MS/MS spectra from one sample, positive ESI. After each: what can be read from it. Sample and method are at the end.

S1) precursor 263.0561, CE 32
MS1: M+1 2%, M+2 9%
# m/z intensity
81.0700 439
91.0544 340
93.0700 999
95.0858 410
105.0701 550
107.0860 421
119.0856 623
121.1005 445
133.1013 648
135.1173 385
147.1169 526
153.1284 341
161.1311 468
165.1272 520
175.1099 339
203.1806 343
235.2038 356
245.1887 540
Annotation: Reads as inorganic or metal-containing ion. A better scan would help confirm this. RT = 12.4 min

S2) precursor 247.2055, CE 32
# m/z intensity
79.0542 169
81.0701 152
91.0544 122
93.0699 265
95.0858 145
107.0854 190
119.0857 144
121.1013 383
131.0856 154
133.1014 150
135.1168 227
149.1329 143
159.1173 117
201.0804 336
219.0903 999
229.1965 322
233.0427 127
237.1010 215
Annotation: By mass alone: 159.1173 C12H15+, 149.1329 C11H17+, 135.1168 C10H15+, 133.1014 C10H13+, 131.0856 C10H11+, 121.1013 C9H13+, 119.0857 C9H11+, 107.0854 C8H11+, 95.0858 C7H11+, 93.0699 C7H9+, 91.0544 C7H7+, 81.0701 C6H9+, 79.0542 C6H7+. No formula scored well. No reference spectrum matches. The spectrum may be mixed. RT = 12.4 min

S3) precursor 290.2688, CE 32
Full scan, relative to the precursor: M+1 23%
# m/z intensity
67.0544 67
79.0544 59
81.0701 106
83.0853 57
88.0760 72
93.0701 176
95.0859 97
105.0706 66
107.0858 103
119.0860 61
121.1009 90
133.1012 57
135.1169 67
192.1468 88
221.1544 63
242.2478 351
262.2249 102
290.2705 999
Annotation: Ion C16H36NO3+, likely [M+H]+ of C16H35NO3; structure open. A better scan would help confirm this. RT = 12.4 min.
Candidates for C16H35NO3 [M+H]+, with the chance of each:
40% N,N-bis(2-hydroxyethyl)dodecan-1-amine oxide, CCCCCCCCCCCC[N+]([O-])(CCO)CCO
60% other
Assigned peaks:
67.0544 = C5H7+
79.0544 = C6H7+
81.0701 = C6H9+
83.0853 = C6H11+
88.0760 = C4H10NO+
93.0701 = C7H9+
95.0859 = C7H11+
105.0706 = C8H9+
107.0858 = C8H11+
119.0860 = C9H11+
121.1009 = C9H13+
133.1012 = C10H13+
135.1169 = C10H15+
242.2478 = C15H32NO+ loss of CH4O2
290.2705 = C16H36NO3+ (precursor)

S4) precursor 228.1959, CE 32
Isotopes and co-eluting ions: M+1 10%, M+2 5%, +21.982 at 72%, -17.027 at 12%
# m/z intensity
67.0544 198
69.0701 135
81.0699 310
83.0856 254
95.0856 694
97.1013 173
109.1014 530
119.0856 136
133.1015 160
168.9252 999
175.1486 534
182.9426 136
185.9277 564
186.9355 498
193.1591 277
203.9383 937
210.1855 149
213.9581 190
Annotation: Composition C13H26NO2+; not identified further. RT = 12.4 min.
Assigned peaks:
67.0544 = C5H7+
69.0701 = C5H9+
81.0699 = C6H9+
83.0856 = C6H11+
95.0856 = C7H11+
97.1013 = C7H13+
109.1014 = C8H13+
119.0856 = C9H11+
133.1015 = C10H13+ loss of C3H13NO2
175.1486 = C13H19+ loss of 2 H2O + NH3
193.1591 = C13H21O+ loss of H2O + NH3
210.1855 = C13H24NO+ loss of H2O

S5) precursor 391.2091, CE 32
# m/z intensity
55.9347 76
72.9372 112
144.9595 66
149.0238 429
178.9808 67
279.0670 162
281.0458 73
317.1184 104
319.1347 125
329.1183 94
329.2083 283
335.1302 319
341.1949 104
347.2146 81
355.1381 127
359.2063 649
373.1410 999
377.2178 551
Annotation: Best ion formula, uncertain: C20H32NaO6+. A better scan would help confirm this. Some main peaks are unassigned, so the spectrum may be mixed. The spectrum may be mixed. RT = 12.4 min

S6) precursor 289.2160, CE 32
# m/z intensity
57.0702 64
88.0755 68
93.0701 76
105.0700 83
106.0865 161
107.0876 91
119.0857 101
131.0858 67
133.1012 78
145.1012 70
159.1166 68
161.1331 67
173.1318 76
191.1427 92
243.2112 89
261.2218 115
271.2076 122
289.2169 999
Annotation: Neutral losses: CO to 261.2218, CH2O2 to 243.2112. By mass alone: 161.1331 C12H17+, 159.1166 C12H15+, 145.1012 C11H13+, 133.1012 C10H13+, 131.0858 C10H11+, 119.0857 C9H11+, 105.0700 C8H9+, 93.0701 C7H9+, 88.0755 C4H10NO+, 57.0702 C4H9+. No formula scored well. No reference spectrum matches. The spectrum may be mixed. RT = 12.4 min

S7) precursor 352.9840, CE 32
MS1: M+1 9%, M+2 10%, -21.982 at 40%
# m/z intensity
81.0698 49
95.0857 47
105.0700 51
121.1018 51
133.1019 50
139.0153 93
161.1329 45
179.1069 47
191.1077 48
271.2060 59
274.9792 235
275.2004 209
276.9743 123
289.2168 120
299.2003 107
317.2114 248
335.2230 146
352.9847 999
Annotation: Reads as inorganic or metal-containing ion. A better scan would help confirm this. RT = 12.4 min

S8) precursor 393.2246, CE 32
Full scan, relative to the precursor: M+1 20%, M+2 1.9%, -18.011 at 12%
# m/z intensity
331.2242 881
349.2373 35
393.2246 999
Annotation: Best ion formula, uncertain: C20H34NaO6+. RT = 12.4 min.
Assigned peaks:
331.2242 = C19H32NaO3+ loss of CH2O3
393.2246 = C20H34NaO6+ (precursor)

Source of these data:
Mass spectrometer: Thermo Q Exactive HF-X Orbitrap
Study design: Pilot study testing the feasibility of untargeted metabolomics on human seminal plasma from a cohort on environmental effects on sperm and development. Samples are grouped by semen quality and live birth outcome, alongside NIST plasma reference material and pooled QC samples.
Run type: pooled QC
Run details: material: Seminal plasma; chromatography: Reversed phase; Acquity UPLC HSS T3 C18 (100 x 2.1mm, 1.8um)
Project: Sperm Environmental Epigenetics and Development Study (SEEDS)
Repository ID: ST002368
